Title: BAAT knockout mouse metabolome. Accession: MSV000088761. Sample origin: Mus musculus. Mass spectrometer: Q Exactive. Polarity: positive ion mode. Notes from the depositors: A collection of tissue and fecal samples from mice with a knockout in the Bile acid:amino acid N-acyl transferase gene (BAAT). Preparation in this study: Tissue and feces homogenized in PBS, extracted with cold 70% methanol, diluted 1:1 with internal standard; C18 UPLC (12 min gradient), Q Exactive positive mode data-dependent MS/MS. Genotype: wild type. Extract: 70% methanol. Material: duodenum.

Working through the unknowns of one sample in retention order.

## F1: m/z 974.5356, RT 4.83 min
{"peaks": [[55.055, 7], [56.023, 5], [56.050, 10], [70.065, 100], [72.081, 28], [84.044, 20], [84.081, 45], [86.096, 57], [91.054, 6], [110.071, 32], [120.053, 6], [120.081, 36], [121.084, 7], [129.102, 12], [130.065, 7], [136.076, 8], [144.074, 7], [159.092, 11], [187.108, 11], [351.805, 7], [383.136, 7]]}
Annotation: By mass alone: 159.092 C10H11N2+, 136.076 C8H10NO+, 130.065 C9H8N+, 129.102 C6H13N2O+, 120.081 C8H10N+, 110.071 C5H8N3+, 91.054 C7H7+, 86.096 C5H12N+, 84.081 C5H10N+, 84.044 C4H6NO+, 72.081 C4H10N+, 70.065 C4H8N+, 56.050 C3H6N+, 55.055 C4H7+.

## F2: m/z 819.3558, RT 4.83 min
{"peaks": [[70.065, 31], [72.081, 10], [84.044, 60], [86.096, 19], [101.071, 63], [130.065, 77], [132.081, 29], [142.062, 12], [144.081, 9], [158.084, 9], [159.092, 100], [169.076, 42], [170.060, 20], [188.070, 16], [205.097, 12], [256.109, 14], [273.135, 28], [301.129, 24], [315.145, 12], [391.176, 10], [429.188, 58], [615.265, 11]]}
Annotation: By mass alone: 159.092 C10H11N2+, 144.081 C10H10N+, 132.081 C9H10N+, 130.065 C9H8N+, 101.071 C4H9N2O+, 86.096 C5H12N+, 84.044 C4H6NO+, 72.081 C4H10N+, 70.065 C4H8N+.

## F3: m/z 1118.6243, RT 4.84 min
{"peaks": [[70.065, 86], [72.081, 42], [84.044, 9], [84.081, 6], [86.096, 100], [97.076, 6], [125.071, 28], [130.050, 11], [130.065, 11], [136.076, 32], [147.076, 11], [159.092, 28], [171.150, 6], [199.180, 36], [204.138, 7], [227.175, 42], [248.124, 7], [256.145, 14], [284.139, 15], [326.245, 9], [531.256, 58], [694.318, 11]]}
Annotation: Likely formula C56H83N11O13 ([M+H]+, ion C56H84N11O13+). Likely class: Polypeptides. (p = 0.73).
Structure candidates for C56H83N11O13 [M+H]+, most likely first: CC(C)CC(N)C(=O)NC(CC(C)C)C(=O)NC(C(=O)NC(C(=O)NC(Cc1ccc(O)cc1)C(=O)N1CCCC1C(=O)NC(Cc1c[nH]c2ccccc12)C(=O)NC(C(=O)NC(CCC(N)=O)C(=O)O)C(C)O)C(C)C)C(C)C (in silico), p=16% | other, p=84%
Peak formulas, by exact mass: 70.065: C4H8N+ | 72.081: C4H10N+ | 84.044: C4H6NO+ | 84.081: C5H10N+ | 86.096: C5H12N+ | 97.076: C5H9N2+ | 125.071: C6H9N2O+ | 130.050: C5H8NO3+ | 130.065: C9H8N+ | 136.076: C8H10NO+ | 147.076: C5H11N2O3+ | 159.092: C10H11N2+ | 171.150: C9H19N2O+ | 199.180: C11H23N2O+ | 204.138: C13H18NO+ | 227.175: C12H23N2O2+ | 248.124: C9H18N3O5+ | 256.145: C17H20O2+• | 284.139: C16H18N3O2+

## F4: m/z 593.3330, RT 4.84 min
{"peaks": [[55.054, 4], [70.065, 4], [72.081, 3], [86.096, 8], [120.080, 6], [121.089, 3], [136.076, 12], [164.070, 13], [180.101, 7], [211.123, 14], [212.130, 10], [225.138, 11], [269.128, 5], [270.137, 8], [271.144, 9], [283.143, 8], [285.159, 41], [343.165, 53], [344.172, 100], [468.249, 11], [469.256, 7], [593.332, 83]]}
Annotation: Likely formula C33H44N4O6 ([M+H]+, ion C33H45N4O6+). Likely class: Tetrapyrroles and derivatives. (p = 0.74).
Structure candidates for C33H44N4O6 [M+H]+, most likely first: CCC1=C(C)C(CC2=NC(=Cc3[nH]c(CC4NC(=O)C(C)C4CC)c(C)c3CCC(=O)O)C(CCC(=O)O)=C2C)NC1=O (in silico), p=17% | other, p=83%
Peak formulas, by exact mass: 86.096: C5H12N+ | 120.080: C8H10N+ | 136.076: C8H10NO+ | 164.070: C9H10NO2+ | 180.101: C10H14NO2+ | 211.123: C14H15N2+ | 212.130: C14H16N2+• | 225.138: C15H17N2+ | 269.128: C16H17N2O2+ | 271.144: C16H19N2O2+ | 283.143: C17H19N2O2+ | 285.159: C17H21N2O2+ | 343.165: C19H23N2O4+ | 344.172: C19H24N2O4+• | 468.249: C26H34N3O5+ | 593.332: precursor

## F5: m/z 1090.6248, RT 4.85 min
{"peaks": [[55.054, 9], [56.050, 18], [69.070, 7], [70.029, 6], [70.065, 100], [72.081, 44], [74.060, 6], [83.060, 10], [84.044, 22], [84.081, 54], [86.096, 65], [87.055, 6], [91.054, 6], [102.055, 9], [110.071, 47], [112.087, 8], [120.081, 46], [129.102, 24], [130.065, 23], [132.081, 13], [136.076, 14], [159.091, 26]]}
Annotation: Best ion formula, uncertain: C52H85N10O15+. The selected precursor is its M+1 isotope peak. (p = 0.71)

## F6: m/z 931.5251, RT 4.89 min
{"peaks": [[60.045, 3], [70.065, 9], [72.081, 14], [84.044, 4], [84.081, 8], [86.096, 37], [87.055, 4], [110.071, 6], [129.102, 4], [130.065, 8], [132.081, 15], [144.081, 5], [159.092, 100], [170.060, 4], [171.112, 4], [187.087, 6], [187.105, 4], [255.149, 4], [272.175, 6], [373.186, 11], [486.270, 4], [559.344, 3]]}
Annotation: Likely formula C44H70N10O12 ([M+H]+, ion C44H71N10O12+). (p = 0.75).
Structure candidates for C44H70N10O12 [M+H]+, most likely first: CC(C)CC(NC(=O)C(CC(C)C)NC(=O)C(CO)NC(=O)CNC(=O)CNC(=O)C(CC(C)C)NC(=O)C(Cc1c[nH]c2ccccc12)NC(=O)C(NC(=O)C(N)CO)C(C)C)C(=O)O, p=17% | other, p=83%
Peak formulas, by exact mass: 70.065: C4H8N+ | 72.081: C4H10N+ | 84.044: C4H6NO+ | 84.081: C5H10N+ | 86.096: C5H12N+ | 110.071: C5H8N3+ | 129.102: C6H13N2O+ | 130.065: C9H8N+ | 132.081: C9H10N+ | 144.081: C10H10N+ | 159.092: C10H11N2+ | 170.060: C11H8NO+ | 171.112: C8H15N2O2+ | 187.087: C11H11N2O+ | 255.149: C16H19N2O+ | 272.175: C16H22N3O+

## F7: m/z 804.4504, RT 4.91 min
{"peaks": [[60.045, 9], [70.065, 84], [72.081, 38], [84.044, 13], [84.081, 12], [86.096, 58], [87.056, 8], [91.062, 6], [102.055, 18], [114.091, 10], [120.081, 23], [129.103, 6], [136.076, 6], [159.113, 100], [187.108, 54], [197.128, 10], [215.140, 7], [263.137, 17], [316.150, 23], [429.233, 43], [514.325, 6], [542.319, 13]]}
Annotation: Best ion formula, uncertain: C39H62N7O11+. (p = 0.69).
Structure candidates for C39H61N7O11 [M+H]+, most likely first: CCC(C)C(NC(=O)C(CCC(=O)O)NC(=O)C(NC(=O)C(N)CO)C(C)C)C(=O)NC(C(=O)N1CCCC1C(=O)NC(Cc1ccccc1)C(=O)O)C(C)CC (in silico), p=12% | other, p=88%
Peak formulas, by exact mass: 60.045: C2H6NO+ | 70.065: C4H8N+ | 72.081: C4H10N+ | 84.044: C4H6NO+ | 84.081: C5H10N+ | 86.096: C5H12N+ | 87.056: C3H7N2O+ | 102.055: C4H8NO2+ | 114.091: C6H12NO+ | 120.081: C8H10N+ | 129.103: C6H13N2O+ | 136.076: C8H10NO+ | 159.113: C7H15N2O2+ | 187.108: C8H15N2O3+ | 197.128: C10H17N2O2+ | 263.137: C12H17N5O2+• | 542.319: C25H44N5O8+

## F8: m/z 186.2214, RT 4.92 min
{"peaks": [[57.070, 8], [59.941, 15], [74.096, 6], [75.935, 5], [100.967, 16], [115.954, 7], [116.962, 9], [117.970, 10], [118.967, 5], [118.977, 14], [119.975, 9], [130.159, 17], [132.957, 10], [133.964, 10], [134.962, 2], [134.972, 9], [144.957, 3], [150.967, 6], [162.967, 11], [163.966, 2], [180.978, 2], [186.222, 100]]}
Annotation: Ion formula C12H28N+; adduct and structure open.
